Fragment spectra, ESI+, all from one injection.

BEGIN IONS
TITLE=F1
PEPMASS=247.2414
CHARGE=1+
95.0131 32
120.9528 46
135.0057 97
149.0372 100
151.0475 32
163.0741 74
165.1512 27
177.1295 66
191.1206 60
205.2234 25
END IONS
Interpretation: The ion is C18H31+. This scan alone may not settle the call. Much of the strong signal is not assigned to this ion. tR 2175 s.

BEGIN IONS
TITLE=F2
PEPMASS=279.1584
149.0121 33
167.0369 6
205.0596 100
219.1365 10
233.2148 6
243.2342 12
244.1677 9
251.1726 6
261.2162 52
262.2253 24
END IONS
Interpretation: The ion is C16H23O4+. This scan alone may not settle the call. Much of the strong signal is not assigned to this ion. tR 2176 s.

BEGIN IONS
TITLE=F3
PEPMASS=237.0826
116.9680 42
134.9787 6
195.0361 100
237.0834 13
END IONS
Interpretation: Reads as calcium adduct ion (CaC8H21O3S+). Confidence 0.93. tR 2178 s.

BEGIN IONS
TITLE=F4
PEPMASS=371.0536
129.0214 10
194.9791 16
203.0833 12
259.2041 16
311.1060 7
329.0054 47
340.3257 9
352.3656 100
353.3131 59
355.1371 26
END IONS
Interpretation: Likely metal adduct ion. This scan alone may not settle the call. Confidence 0.75. tR 2183 s.

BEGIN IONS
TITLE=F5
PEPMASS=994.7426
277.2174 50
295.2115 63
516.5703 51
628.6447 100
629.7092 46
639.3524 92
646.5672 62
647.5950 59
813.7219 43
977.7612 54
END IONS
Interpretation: Best ion formula, uncertain: C57H102NO12+. The selected precursor is its M+2 isotope peak. tR 2184 s.

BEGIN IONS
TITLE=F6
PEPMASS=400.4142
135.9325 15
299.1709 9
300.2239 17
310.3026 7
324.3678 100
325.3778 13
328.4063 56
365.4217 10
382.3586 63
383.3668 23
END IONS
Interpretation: Best ion formula, uncertain: C25H54NO2+. This scan alone may not settle the call. tR 2185 s.

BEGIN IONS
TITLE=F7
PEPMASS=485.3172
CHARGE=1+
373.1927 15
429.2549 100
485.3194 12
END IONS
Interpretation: Best ion formula, uncertain: C30H46O3P+. Confidence 0.60. tR 2185 s.
Peak formulas, by exact mass: m/z 373.1927 C22H30O3P+; m/z 429.2549 C26H38O3P+ (loss of C4H8); m/z 485.3194 C30H46O3P+ (precursor)

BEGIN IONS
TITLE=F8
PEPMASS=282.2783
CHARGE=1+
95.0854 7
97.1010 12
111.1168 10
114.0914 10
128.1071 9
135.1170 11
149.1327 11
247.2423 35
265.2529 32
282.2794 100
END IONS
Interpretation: A weak lead: FA 18:1 amide, C18H35NO, [M+H]+. Confidence 0.61. tR 2187 s.
Peak formulas, by exact mass: m/z 95.0854 C7H11+; m/z 97.1010 C7H13+; m/z 111.1168 C8H15+; m/z 114.0914 C6H12NO+; m/z 128.1071 C7H14NO+; m/z 135.1170 C10H15+; m/z 149.1327 C11H17+; m/z 247.2423 C18H31+ (loss of H2O + NH3); m/z 265.2529 C18H33O+ (loss of NH3); m/z 282.2794 C18H36NO+ (precursor)

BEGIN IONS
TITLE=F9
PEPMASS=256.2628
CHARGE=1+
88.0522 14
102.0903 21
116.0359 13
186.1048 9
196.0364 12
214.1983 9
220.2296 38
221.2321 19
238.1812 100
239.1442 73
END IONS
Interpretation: Best ion formula, uncertain: C16H34NO+. This scan alone may not settle the call. Much of the strong signal is not assigned to this ion. tR 2189 s.

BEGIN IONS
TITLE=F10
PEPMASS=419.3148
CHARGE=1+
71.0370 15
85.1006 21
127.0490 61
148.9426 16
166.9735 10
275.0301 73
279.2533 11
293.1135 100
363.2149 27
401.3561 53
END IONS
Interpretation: Best ion formula, uncertain: C26H43O4+. This scan alone may not settle the call. Much of the strong signal is not assigned to this ion. tR 2193 s.

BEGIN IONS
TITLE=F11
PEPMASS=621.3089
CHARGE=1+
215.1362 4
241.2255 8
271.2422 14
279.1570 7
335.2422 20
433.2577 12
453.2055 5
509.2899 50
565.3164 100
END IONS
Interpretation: The ion is C33H51O7P2+. This scan alone may not settle the call. tR 2196 s.

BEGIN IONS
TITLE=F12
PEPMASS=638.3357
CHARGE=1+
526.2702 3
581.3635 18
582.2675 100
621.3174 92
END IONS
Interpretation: Best ion formula, uncertain: C33H54NO7P2+. This ion alone may not settle the call. tR 2198 s.

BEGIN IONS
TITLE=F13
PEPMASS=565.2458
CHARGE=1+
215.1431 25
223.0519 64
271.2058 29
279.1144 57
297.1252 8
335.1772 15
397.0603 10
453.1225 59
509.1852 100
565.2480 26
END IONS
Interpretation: Best ion formula, uncertain: C29H43O7P2+. Confidence 0.58. tR 2202 s.
Peak formulas, by exact mass: m/z 215.1431 C15H19O+; m/z 223.0519 C11H12O3P+; m/z 271.2058 C19H27O+; m/z 279.1144 C15H20O3P+; m/z 297.1252 C15H22O4P+; m/z 335.1772 C19H28O3P+; m/z 397.0603 C17H19O7P2+; m/z 453.1225 C21H27O7P2+; m/z 509.1852 C25H35O7P2+ (loss of C4H8); m/z 565.2480 C29H43O7P2+ (precursor)

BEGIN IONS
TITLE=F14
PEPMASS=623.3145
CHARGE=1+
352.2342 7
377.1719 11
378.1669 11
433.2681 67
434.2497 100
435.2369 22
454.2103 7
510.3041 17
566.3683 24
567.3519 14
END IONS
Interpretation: Best ion formula, uncertain: C33H51O7P2+. The selected precursor is its M+2 isotope peak. tR 2203 s.

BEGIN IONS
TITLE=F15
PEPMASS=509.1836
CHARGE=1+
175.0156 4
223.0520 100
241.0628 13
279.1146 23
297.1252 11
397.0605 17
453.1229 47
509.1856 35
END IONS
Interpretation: Likely metal adduct ion. Confidence 0.66. tR 2203 s.

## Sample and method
Sample origin: Homo sapiens
Mass spectrometer: LTQ Orbitrap Velos
Treatment: MERS-CoV delta35 mutant infection
Method: lipidomics, positive mode
Material: Calu-3 2B4 cells
Time: 18 hours
Data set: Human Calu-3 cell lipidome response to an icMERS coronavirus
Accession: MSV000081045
